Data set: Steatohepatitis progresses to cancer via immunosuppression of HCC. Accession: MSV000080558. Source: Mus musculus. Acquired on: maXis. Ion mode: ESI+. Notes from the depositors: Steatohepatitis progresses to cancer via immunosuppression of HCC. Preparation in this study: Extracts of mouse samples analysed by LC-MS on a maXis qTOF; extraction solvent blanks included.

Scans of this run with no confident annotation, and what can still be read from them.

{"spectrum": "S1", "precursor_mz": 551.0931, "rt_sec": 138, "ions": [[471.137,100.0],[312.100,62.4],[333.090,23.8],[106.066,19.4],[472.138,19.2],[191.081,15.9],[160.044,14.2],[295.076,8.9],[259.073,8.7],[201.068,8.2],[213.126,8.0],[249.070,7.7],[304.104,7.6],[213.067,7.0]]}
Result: Mass differences fit SO3 to 471.137. Fragments with one fitting formula: 106.066 C7H8N+. No formula scored well. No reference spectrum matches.

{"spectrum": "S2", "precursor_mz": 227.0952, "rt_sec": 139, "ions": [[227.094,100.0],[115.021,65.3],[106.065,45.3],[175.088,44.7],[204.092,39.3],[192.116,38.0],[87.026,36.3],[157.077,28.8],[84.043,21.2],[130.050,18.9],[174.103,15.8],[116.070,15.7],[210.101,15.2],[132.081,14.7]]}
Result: Fragments with one fitting formula: 132.081 C9H10N+, 106.065 C7H8N+. No formula scored well. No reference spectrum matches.

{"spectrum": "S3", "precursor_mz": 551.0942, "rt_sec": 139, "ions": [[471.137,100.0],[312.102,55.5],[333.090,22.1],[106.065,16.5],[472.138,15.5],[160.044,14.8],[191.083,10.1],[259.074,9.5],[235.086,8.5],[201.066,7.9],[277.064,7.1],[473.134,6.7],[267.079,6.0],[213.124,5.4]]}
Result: Mass differences fit SO3 to 471.137. Fragments with one fitting formula: 106.065 C7H8N+. No formula scored well. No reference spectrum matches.

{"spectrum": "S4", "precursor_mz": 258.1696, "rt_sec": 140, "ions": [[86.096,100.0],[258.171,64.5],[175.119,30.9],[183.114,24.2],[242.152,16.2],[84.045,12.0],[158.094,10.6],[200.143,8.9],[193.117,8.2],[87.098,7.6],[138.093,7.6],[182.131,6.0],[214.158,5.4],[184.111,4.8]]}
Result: Tentative composition C13H24NO4+. This spectrum alone may not be enough to confirm it.
Ranked candidates for C13H23NO4 [M+H]+: 4-oxo-4-(2,2,6,6-tetramethylpiperidin-4-yl)oxybutanoic acid, CC1(C)CC(OC(=O)CCC(=O)O)CC(C)(C)N1 22% | other 78%
Annotated peaks: 84.045 C4H6NO+ | 86.096 C5H12N+ | 258.171 C13H24NO4+ (precursor)

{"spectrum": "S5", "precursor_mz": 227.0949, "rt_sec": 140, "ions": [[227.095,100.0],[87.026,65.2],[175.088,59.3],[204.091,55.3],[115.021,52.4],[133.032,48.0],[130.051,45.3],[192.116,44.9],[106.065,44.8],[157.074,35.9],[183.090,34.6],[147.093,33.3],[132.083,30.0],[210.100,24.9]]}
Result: Fragments with one fitting formula: 106.065 C7H8N+. No formula scored well. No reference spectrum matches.

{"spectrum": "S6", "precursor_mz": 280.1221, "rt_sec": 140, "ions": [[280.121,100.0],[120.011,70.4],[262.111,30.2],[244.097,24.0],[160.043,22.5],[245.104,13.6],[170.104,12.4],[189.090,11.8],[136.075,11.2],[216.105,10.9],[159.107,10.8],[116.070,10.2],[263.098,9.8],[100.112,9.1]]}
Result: Likely formula C11H21NO5S ([M+H]+, ion C11H22NO5S+). This scan alone may not settle the call.
Ranked candidates for C11H21NO5S [M+H]+: CCCCCC(O)C(SCC(N)C(=O)O)C(=O)O (in silico) 11% | other 89%
Annotated peaks: 100.112 C6H14N+ | 116.070 C5H10NO2+ | 120.011 C3H6NO2S+ | 136.075 C8H10NO+ | 160.043 C6H10NO2S+ | 216.105 C10H18NO2S+ (loss of CH2O2 + H2O) | 262.111 C11H20NO4S+ (loss of H2O) | 280.121 C11H22NO5S+ (precursor)

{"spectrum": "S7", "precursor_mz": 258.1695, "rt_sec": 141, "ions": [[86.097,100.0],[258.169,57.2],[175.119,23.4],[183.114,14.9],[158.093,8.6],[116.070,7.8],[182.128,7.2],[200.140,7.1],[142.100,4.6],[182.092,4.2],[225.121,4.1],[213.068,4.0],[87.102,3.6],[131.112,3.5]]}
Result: Tentative composition C13H24NO4+. This spectrum alone may not be enough to confirm it.
Ranked candidates for C13H23NO4 [M+H]+: 4-oxo-4-(2,2,6,6-tetramethylpiperidin-4-yl)oxybutanoic acid, CC1(C)CC(OC(=O)CCC(=O)O)CC(C)(C)N1 22% | other 78%
Annotated peaks: 86.097 C5H12N+ | 116.070 C5H10NO2+ | 258.169 C13H24NO4+ (precursor)

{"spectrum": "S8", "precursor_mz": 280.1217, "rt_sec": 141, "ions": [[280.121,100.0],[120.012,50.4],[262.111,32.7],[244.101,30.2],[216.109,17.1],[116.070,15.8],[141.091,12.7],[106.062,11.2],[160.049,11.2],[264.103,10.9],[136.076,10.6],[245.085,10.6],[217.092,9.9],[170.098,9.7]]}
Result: Likely formula C11H21NO5S ([M+H]+, ion C11H22NO5S+). This scan alone may not settle the call.
Ranked candidates for C11H21NO5S [M+H]+: CCCCCC(O)C(SCC(N)C(=O)O)C(=O)O (in silico) 12% | other 88%
Annotated peaks: 116.070 C5H10NO2+ | 120.012 C3H6NO2S+ | 136.076 C8H10NO+ | 141.091 C8H13O2+ | 244.101 C11H18NO3S+ (loss of 2 H2O) | 245.085 C11H17O4S+ (loss of H2O + NH3) | 262.111 C11H20NO4S+ (loss of H2O) | 280.121 C11H22NO5S+ (precursor)

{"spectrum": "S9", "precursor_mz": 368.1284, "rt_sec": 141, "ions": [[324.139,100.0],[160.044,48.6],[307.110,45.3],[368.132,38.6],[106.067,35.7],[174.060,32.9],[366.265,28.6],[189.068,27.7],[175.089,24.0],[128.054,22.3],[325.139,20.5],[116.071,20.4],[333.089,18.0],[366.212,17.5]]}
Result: The ion is C16H22N3O5S+. This scan alone may not settle the call.

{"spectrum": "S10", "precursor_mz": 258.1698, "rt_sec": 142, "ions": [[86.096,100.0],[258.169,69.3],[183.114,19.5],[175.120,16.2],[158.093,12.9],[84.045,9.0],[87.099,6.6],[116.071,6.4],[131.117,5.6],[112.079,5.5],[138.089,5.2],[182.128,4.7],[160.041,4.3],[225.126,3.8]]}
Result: Tentative composition C13H24NO4+. This spectrum alone may not be enough to confirm it.
Ranked candidates for C13H23NO4 [M+H]+: 4-oxo-4-(2,2,6,6-tetramethylpiperidin-4-yl)oxybutanoic acid, CC1(C)CC(OC(=O)CCC(=O)O)CC(C)(C)N1 26% | other 74%
Annotated peaks: 84.045 C4H6NO+ | 86.096 C5H12N+ | 116.071 C5H10NO2+ | 258.169 C13H24NO4+ (precursor)

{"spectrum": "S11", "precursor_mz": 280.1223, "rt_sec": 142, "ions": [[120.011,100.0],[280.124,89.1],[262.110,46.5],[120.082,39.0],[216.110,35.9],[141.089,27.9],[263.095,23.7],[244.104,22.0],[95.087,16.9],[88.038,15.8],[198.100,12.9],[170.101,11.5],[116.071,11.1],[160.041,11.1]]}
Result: Mass differences fit NH3 to 263.095. Fragments with one fitting formula: 116.071 C5H10NO2+. No formula scored well. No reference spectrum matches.

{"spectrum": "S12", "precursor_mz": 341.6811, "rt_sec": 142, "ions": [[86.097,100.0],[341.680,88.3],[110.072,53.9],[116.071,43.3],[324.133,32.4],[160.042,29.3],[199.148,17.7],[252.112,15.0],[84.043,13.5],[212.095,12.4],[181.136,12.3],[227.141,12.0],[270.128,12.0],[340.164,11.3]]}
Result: Fragments with one fitting formula: 116.071 C5H10NO2+, 86.097 C5H12N+. Often a marker: 86.097 (leucine or isoleucine immonium); isomers are possible. No formula scored well. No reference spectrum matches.

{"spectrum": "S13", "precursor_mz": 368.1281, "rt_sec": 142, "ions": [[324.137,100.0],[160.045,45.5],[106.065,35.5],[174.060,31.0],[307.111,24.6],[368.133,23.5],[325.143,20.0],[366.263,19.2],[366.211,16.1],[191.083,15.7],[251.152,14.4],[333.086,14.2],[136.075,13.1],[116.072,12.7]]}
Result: Likely formula C16H21N3O5S ([M+H]+, ion C16H22N3O5S+).
Ranked candidates for C16H21N3O5S [M+H]+: CC1(C)SC(C(NC(=O)C(N)c2ccccc2)C(=O)O)NC1C(=O)O 41% | other 59%
Annotated peaks: 106.065 C7H8N+ | 136.075 C8H10NO+ | 251.152 C14H21NO3+• | 307.111 C15H19N2O3S+ (loss of CH3NO2) | 324.137 C15H22N3O3S+ (loss of CO2)

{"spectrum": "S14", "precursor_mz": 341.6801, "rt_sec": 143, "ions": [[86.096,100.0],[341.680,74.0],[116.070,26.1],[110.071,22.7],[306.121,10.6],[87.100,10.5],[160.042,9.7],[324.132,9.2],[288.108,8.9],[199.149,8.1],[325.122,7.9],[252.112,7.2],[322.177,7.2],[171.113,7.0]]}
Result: Fragments with one fitting formula: 116.070 C5H10NO2+, 110.071 C5H8N3+, 86.096 C5H12N+. Often a marker: 110.071 (histidine immonium), 86.096 (leucine or isoleucine immonium); isomers are possible. No formula scored well. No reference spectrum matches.

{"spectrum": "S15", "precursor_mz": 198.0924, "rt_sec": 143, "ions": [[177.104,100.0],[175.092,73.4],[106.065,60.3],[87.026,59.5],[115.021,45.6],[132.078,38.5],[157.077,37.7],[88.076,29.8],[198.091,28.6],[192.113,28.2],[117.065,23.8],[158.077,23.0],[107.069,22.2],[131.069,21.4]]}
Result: Fragments with one fitting formula: 106.065 C7H8N+, 88.076 C4H10NO+. No formula scored well. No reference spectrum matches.

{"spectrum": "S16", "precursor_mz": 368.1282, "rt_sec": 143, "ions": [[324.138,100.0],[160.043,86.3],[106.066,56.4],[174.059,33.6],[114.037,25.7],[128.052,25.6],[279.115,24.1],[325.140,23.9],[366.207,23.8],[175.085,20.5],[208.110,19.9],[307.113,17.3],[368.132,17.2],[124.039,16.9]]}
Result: Tentatively CC1(C)SC(C(NC(=O)C(N)c2ccccc2)C(=O)O)NC1C(=O)O or a related isomer (C16H21N3O5S, [M+H]+).
Ranked candidates for C16H21N3O5S [M+H]+: CC1(C)SC(C(NC(=O)C(N)c2ccccc2)C(=O)O)NC1C(=O)O 41% | other 59%
Annotated peaks: 114.037 C5H8NS+ | 124.039 C6H6NO2+ | 160.043 C6H10NO2S+ | 174.059 C7H12NO2S+ | 208.110 C12H16O3+• | 279.115 C14H19N2O2S+ (loss of C2H3NO3) | 307.113 C15H19N2O3S+ (loss of CH3NO2) | 324.138 C15H22N3O3S+ (loss of CO2) | 368.132 C16H22N3O5S+ (precursor)

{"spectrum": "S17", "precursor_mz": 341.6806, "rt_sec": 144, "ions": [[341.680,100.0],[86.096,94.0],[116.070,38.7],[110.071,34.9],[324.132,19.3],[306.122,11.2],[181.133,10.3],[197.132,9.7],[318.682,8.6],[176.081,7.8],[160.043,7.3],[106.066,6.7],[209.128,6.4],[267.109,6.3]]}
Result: Fragments with one fitting formula: 116.070 C5H10NO2+, 110.071 C5H8N3+, 86.096 C5H12N+. Often a marker: 110.071 (histidine immonium), 86.096 (leucine or isoleucine immonium); isomers are possible. No formula scored well. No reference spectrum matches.

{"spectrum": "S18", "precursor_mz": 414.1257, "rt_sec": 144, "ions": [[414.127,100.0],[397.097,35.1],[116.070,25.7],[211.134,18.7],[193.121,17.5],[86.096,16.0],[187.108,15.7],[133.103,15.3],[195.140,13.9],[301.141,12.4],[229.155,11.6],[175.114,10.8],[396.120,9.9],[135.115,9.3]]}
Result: Fragments with one fitting formula: 116.070 C5H10NO2+, 86.096 C5H12N+. Often a marker: 86.096 (leucine or isoleucine immonium); isomers are possible. No formula scored well. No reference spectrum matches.

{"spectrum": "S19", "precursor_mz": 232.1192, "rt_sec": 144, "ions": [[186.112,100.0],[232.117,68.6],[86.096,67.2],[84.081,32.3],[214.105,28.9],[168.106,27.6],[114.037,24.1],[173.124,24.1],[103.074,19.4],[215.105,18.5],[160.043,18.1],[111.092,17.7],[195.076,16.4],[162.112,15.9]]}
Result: Tentative composition C10H18NO5+. This scan alone may not settle the call.

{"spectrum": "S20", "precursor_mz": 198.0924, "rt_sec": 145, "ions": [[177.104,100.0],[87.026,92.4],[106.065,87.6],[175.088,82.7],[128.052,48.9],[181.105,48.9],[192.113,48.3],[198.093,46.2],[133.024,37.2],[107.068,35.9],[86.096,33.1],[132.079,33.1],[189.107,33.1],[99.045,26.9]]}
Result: Fragments with one fitting formula: 106.065 C7H8N+, 86.096 C5H12N+. Often a marker: 86.096 (leucine or isoleucine immonium); isomers are possible. No formula scored well. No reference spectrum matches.

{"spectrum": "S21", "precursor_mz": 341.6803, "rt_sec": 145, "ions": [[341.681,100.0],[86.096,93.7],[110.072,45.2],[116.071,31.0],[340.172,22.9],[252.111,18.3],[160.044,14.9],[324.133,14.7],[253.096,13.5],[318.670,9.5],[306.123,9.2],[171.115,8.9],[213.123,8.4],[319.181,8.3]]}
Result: Fragments with one fitting formula: 116.071 C5H10NO2+, 86.096 C5H12N+. Often a marker: 86.096 (leucine or isoleucine immonium); isomers are possible. No formula scored well. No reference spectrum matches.

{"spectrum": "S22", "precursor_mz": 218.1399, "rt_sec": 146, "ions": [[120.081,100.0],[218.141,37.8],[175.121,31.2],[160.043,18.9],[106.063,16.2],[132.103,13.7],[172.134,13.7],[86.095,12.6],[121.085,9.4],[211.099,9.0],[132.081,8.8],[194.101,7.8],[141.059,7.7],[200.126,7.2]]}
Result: Mass differences fit CH2O2 to 172.134. Fragments with one fitting formula: 132.103 C6H14NO2+, 86.095 C5H12N+. No formula scored well. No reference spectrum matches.

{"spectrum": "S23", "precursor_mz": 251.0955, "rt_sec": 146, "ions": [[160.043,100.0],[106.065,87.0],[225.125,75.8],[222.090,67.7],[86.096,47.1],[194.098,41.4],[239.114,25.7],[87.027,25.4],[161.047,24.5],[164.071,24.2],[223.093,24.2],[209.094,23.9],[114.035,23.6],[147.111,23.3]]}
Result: Fragments with one fitting formula: 106.065 C7H8N+, 86.096 C5H12N+. Often a marker: 86.096 (leucine or isoleucine immonium); isomers are possible. No formula scored well. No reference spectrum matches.

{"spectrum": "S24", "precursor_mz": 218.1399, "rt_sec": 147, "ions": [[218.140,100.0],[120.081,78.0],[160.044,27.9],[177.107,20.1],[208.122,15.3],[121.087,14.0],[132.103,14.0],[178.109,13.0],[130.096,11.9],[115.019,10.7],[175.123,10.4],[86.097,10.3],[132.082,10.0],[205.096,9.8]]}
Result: Fragments with one fitting formula: 132.103 C6H14NO2+, 86.097 C5H12N+. No formula scored well. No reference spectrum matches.

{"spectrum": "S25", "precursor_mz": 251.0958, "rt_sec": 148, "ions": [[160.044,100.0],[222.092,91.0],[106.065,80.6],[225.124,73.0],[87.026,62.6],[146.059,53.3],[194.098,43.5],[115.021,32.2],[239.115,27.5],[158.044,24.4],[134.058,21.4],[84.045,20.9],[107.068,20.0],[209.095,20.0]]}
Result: Fragments with one fitting formula: 106.065 C7H8N+, 84.045 C4H6NO+. Often a marker: 84.045 (glutamate or glutamine fragment); isomers are possible. No formula scored well. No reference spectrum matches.

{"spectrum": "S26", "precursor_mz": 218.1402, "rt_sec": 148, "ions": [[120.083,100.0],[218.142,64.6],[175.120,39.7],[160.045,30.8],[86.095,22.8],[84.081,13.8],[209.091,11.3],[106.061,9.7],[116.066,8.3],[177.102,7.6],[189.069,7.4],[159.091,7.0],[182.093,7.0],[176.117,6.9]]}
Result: Fragments with one fitting formula: 84.081 C5H10N+. No formula scored well. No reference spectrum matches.

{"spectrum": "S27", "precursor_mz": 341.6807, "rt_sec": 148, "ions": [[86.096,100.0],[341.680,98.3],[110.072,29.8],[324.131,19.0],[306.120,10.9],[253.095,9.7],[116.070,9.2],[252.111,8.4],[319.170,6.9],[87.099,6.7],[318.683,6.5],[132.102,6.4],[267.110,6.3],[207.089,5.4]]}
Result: Fragments with one fitting formula: 116.070 C5H10NO2+, 86.096 C5H12N+. Often a marker: 86.096 (leucine or isoleucine immonium); isomers are possible. No formula scored well. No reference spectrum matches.

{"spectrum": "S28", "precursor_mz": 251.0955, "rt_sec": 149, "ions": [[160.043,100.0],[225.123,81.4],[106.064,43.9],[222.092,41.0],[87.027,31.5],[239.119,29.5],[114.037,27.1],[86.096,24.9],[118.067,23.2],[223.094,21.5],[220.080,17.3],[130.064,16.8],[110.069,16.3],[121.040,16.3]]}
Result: Fragments with one fitting formula: 130.064 C9H8N+, 86.096 C5H12N+. Often a marker: 130.064 (indole methylene), 86.096 (leucine or isoleucine immonium); isomers are possible. No formula scored well. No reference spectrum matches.

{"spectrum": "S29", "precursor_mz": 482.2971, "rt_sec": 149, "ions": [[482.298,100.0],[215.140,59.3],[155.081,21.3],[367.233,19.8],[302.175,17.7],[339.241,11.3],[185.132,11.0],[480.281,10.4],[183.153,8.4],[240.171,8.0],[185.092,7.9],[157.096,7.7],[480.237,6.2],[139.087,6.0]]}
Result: Likely formula C23H39N5O6 ([M+H]+, ion C23H40N5O6+). This scan alone may not settle the call.
Annotated peaks: 139.087 C7H11N2O+ | 155.081 C7H11N2O2+ | 185.092 C8H13N2O3+ | 185.132 C14H17+ | 215.140 C10H19N2O3+ | 240.171 C12H22N3O2+ | 302.175 C18H24NO3+ | 367.233 C18H31N4O4+ | 482.298 C23H40N5O6+ (precursor)
